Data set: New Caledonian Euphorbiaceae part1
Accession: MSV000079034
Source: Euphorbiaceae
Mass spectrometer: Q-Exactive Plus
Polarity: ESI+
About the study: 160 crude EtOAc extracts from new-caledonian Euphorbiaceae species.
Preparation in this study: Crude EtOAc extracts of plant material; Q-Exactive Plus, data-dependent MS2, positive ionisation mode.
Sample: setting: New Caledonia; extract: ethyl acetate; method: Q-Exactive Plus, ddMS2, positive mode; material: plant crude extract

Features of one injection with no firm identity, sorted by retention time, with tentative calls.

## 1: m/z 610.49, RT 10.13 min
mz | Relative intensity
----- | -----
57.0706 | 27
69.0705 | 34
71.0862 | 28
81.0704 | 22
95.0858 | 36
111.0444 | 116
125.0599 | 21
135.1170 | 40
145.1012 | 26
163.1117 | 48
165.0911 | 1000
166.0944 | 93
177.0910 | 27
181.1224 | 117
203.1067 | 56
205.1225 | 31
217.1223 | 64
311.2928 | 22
Small ions: 111.0444 C6H7O2+. No confident formula. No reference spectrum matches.

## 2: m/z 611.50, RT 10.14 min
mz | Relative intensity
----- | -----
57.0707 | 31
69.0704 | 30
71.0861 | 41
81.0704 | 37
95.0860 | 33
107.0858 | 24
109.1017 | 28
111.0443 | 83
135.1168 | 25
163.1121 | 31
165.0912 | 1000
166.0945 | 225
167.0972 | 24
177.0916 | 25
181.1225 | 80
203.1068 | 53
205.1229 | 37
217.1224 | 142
Small ions: 111.0443 C6H7O2+. No confident formula. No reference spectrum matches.

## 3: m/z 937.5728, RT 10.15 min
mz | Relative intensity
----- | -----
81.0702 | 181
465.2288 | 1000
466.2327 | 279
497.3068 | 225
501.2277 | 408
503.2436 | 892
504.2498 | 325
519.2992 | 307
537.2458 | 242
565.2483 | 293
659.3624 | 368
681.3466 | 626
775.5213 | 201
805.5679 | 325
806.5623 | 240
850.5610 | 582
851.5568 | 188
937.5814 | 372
Small ions: 81.0702 C6H9+. No confident formula. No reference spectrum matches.

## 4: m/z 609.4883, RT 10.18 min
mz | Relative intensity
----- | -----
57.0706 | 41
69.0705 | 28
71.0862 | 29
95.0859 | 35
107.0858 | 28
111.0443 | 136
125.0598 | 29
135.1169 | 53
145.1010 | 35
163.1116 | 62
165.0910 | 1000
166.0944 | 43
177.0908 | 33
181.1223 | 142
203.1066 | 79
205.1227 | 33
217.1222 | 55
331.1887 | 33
Small ions: 163.1116 C11H15O+, 111.0443 C6H7O2+. No confident formula. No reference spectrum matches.

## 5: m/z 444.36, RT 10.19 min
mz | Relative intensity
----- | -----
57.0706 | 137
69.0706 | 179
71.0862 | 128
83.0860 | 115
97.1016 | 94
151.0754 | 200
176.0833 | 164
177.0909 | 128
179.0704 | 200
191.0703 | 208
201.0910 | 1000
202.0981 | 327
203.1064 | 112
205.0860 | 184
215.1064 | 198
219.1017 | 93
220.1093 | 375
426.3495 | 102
Small ions: 97.1016 C7H13+, 83.0860 C6H11+, 71.0862 C5H11+. No confident formula. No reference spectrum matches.

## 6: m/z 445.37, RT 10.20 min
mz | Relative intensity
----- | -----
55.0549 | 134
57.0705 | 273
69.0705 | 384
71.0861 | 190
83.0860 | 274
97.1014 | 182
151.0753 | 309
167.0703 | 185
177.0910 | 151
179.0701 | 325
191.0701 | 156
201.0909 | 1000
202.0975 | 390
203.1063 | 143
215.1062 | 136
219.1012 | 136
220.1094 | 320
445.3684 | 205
Small ions: 97.1014 C7H13+, 83.0860 C6H11+, 71.0861 C5H11+, 69.0705 C5H9+. No confident formula. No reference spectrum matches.

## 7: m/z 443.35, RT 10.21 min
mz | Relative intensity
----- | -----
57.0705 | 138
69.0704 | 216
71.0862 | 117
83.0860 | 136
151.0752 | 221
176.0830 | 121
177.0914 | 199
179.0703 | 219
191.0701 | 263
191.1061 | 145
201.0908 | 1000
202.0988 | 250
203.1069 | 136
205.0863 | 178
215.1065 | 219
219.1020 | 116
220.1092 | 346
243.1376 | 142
Small ions: 83.0860 C6H11+, 69.0704 C5H9+. No confident formula. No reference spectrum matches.

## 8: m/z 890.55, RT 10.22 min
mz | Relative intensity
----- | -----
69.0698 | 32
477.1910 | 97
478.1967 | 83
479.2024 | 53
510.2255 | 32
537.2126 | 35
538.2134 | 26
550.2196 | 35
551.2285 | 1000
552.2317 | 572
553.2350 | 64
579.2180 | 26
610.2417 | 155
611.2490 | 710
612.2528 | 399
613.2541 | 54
C54H73N4O7+; most likely C54H72N4O7 as [M+H]+. No structure assigned. Class: Tetrapyrroles and derivatives. The selected precursor is its M+1 isotope peak. Confidence 0.87.

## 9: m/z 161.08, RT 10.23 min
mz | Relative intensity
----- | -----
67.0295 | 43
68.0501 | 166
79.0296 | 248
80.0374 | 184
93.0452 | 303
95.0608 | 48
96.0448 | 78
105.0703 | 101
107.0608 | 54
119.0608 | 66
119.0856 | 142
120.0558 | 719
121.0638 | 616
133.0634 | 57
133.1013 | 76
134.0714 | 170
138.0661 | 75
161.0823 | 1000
Small ions: 107.0608 C6H7N2+, 96.0448 C5H6NO+, 95.0608 C5H7N2+, 93.0452 C5H5N2+, 79.0296 C4H3N2+, 67.0295 C3H3N2+. No confident formula. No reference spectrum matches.

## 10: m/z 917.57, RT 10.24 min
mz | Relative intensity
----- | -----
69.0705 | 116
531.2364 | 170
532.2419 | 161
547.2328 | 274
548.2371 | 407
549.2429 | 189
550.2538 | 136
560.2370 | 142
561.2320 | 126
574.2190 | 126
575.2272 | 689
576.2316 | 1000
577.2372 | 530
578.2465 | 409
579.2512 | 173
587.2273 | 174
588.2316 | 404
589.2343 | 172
Small ions: 69.0705 C5H9+. No confident formula. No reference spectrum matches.

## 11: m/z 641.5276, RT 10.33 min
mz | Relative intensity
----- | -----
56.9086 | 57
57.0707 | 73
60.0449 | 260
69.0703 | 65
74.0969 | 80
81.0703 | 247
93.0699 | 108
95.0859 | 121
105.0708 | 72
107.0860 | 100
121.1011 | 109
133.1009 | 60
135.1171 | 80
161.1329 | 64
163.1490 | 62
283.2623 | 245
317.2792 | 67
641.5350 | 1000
Small ions: 161.1329 C12H17+, 107.0860 C8H11+, 95.0859 C7H11+, 93.0699 C7H9+, 81.0703 C6H9+, 74.0969 C4H12N+, 69.0703 C5H9+, 60.0449 C2H6NO+. No confident formula. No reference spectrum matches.

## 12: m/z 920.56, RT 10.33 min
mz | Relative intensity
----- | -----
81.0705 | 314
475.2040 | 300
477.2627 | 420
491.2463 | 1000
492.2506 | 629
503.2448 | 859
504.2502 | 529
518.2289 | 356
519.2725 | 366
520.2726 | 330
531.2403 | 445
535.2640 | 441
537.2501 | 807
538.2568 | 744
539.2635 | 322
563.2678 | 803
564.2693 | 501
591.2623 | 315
Small ions: 81.0705 C6H9+. No confident formula. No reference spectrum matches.

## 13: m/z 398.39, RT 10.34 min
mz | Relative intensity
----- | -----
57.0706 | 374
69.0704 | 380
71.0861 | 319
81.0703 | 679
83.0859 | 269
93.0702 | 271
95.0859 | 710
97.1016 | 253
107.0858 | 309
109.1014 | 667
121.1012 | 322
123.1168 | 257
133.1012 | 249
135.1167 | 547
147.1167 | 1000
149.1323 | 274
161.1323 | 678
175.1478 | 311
Small ions: 161.1323 C12H17+, 149.1323 C11H17+, 147.1167 C11H15+, 123.1168 C9H15+, 109.1014 C8H13+, 107.0858 C8H11+, 97.1016 C7H13+, 95.0859 C7H11+, 93.0702 C7H9+, 83.0859 C6H11+, 81.0703 C6H9+, 71.0861 C5H11+, 69.0704 C5H9+. No confident formula. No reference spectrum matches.

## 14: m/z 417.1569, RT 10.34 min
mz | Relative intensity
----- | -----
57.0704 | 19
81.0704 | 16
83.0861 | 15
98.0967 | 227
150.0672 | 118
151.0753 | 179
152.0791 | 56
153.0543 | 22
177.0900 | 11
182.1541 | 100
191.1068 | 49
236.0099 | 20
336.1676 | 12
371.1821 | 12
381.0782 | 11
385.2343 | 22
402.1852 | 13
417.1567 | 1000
Small ions: 98.0967 C6H12N+, 83.0861 C6H11+, 81.0704 C6H9+, 57.0704 C4H9+. No confident formula. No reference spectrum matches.

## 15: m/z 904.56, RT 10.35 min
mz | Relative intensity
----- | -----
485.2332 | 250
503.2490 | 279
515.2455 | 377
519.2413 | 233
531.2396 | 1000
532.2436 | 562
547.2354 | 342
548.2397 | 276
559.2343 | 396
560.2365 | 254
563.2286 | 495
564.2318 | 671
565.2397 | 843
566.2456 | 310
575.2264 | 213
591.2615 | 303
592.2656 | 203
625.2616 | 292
No confident formula. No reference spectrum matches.

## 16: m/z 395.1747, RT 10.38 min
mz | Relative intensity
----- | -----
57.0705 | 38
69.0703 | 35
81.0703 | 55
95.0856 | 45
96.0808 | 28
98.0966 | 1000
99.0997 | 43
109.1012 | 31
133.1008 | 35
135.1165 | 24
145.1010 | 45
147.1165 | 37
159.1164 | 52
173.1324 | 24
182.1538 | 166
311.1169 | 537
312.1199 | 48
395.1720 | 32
Small ions: 98.0966 C6H12N+, 81.0703 C6H9+. No confident formula. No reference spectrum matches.

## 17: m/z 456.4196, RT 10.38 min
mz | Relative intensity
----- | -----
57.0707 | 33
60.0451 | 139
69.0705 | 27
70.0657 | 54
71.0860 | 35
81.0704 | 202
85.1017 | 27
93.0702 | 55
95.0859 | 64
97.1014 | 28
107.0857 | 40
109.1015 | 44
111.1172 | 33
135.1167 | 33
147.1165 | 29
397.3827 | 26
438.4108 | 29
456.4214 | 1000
Small ions: 111.1172 C8H15+, 109.1015 C8H13+, 107.0857 C8H11+, 97.1014 C7H13+, 95.0859 C7H11+, 93.0702 C7H9+, 85.1017 C6H13+, 81.0704 C6H9+, 71.0860 C5H11+, 70.0657 C4H8N+, 69.0705 C5H9+. No confident formula. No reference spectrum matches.

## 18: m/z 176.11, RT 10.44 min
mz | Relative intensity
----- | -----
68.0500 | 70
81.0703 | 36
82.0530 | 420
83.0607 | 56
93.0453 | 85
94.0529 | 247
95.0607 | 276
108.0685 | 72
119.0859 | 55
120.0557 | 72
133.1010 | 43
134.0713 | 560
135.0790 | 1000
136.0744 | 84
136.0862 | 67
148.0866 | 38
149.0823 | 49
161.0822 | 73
No confident formula. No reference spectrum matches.

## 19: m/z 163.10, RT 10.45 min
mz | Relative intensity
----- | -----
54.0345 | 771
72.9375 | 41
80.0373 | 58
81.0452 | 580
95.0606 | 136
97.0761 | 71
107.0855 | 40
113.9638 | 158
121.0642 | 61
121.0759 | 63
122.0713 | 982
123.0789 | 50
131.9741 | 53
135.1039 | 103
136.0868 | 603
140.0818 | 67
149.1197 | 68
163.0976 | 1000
Small ions: 95.0606 C5H7N2+, 81.0452 C4H5N2+. No confident formula. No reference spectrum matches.

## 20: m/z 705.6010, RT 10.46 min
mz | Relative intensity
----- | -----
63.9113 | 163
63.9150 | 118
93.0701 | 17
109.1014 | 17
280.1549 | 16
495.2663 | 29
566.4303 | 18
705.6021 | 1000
Small ions: 109.1014 C8H13+, 93.0701 C7H9+. No confident formula. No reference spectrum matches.

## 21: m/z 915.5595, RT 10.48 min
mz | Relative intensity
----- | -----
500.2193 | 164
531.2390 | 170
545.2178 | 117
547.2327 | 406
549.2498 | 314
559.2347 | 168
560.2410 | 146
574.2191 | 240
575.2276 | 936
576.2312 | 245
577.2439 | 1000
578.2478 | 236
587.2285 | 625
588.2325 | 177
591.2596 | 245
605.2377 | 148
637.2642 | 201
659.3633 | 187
No confident formula. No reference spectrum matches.

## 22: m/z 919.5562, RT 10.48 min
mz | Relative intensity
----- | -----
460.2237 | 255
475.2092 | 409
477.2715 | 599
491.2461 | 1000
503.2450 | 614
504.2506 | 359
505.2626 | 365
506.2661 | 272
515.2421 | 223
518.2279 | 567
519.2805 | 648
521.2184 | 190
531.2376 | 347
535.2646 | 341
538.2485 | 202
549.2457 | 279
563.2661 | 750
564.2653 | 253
No confident formula. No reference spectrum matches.

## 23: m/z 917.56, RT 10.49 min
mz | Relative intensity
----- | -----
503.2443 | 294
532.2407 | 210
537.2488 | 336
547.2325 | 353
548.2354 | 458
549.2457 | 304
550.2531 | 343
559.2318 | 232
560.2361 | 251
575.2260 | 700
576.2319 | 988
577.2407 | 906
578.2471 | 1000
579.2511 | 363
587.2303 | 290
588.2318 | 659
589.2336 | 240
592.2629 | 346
No confident formula. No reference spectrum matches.

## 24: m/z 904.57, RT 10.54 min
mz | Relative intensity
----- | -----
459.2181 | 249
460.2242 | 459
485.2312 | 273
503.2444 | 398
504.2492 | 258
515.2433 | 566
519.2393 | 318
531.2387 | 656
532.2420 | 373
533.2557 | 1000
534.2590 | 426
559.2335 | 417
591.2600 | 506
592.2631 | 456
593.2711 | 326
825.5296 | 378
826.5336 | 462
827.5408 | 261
C55H75N4O7+; most likely C55H74N4O7 as [M+H]+. No structure assigned. Class: Tetrapyrroles and derivatives. The selected precursor is its M+1 isotope peak. Confidence 0.81.

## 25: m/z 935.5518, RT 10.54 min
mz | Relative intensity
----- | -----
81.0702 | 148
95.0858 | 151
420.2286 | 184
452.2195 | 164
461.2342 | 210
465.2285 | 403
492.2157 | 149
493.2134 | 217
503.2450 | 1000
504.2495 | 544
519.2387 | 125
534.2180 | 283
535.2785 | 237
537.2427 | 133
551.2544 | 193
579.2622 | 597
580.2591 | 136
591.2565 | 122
Small ions: 95.0858 C7H11+, 81.0702 C6H9+. No confident formula. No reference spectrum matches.
